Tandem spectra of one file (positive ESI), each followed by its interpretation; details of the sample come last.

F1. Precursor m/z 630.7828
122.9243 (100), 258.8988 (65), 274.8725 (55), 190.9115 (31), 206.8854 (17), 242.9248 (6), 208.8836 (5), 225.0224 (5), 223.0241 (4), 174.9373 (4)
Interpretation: Reads as inorganic or metal-containing ion. Retention 1.5 min.

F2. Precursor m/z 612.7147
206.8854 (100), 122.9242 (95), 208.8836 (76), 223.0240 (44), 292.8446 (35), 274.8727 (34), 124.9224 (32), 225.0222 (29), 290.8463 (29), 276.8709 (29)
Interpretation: Reads as inorganic or metal-containing ion. Retention 1.5 min.

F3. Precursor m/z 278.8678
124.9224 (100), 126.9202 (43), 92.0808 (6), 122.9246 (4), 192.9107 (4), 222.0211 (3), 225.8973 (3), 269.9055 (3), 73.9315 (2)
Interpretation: Reads as inorganic or metal-containing ion. Retention 1.5 min.

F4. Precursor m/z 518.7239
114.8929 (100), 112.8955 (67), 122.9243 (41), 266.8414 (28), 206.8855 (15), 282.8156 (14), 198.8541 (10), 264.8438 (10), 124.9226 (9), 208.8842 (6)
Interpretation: Reads as inorganic or metal-containing ion. Retention 1.5 min.

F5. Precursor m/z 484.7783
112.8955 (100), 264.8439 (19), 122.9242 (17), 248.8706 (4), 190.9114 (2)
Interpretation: Reads as inorganic or metal-containing ion. Retention 1.5 min.

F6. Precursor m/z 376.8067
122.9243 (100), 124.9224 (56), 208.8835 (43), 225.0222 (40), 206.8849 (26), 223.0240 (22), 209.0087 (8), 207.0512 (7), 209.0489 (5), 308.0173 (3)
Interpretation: Reads as inorganic or metal-containing ion. Retention 1.5 min.

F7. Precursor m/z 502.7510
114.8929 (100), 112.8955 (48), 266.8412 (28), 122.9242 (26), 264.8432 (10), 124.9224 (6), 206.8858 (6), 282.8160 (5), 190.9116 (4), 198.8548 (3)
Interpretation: Reads as inorganic or metal-containing ion. Retention 1.5 min.

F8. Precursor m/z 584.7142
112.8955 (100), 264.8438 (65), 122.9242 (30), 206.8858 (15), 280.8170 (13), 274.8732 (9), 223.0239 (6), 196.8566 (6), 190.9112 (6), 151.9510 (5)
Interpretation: Reads as inorganic or metal-containing ion. Retention 1.5 min.

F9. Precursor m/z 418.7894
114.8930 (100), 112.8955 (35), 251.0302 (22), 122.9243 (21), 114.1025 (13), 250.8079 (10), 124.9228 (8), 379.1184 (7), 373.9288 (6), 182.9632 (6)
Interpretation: Reads as inorganic or metal-containing ion. Retention 1.5 min.

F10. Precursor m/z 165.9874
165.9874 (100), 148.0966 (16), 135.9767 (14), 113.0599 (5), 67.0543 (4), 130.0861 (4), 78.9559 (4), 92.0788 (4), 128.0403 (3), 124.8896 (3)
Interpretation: Mass differences fit CH2O to 135.9767. No formula scored well. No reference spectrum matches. Retention 1.5 min.

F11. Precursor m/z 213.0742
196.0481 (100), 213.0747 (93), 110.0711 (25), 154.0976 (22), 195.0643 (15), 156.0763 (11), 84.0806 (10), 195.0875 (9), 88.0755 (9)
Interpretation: Tentatively Arginine, NC(N)=NCCCC(N)C(=O)O (C6H14N4O2, [M+K]+). Likely class: Carboxylic acids and derivatives. Another ion of the same compound would help confirm this. Retention 1.5 min.
Assigned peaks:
213.0747 = C6H14KN4O2+ precursor
196.0481 = C6H11KN3O2+ loss of NH3
195.0643 = C6H12KN4O+ loss of H2O
156.0763 = C6H10N3O2+ loss of H4KN
110.0711 = C5H8N3+
88.0755 = C4H10NO+
84.0806 = C5H10N+

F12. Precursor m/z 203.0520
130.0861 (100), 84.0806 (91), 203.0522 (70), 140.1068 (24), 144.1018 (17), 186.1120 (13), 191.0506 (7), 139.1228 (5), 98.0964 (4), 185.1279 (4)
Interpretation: No formula scored well. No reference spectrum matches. Retention 1.5 min.

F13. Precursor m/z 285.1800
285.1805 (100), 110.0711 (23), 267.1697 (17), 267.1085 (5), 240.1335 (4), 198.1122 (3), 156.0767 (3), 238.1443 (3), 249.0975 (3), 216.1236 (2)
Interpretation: Mass differences fit H2O to 267.1697. Low-mass fragments fit 110.0711 C5H8N3+. No formula scored well. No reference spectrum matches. Retention 1.5 min.

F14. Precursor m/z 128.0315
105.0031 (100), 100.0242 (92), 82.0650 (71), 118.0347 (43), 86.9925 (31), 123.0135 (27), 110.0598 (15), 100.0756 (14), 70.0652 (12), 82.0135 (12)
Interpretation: Ion formula C3H7NNaO3+; adduct and structure open. Another ion of the same compound would help confirm this. Some main peaks are unassigned, so the spectrum may be mixed. Retention 1.5 min.

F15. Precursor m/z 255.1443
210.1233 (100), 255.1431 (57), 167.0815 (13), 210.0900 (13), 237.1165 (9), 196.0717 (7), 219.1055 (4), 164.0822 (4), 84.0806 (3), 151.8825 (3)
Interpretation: Mass differences fit CH3NO to 210.1233. Low-mass fragments fit 167.0815 C8H11N2O2+. Formula candidates: C11H19N4O3+ (63% of fragment height). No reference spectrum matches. Retention 1.5 min.

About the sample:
Organism: Homo sapiens
Sample: material: stool; treatment: vegan diet; extract: wet; method: LC-MS/MS positive, data-dependent MS2 setting IE2
Project: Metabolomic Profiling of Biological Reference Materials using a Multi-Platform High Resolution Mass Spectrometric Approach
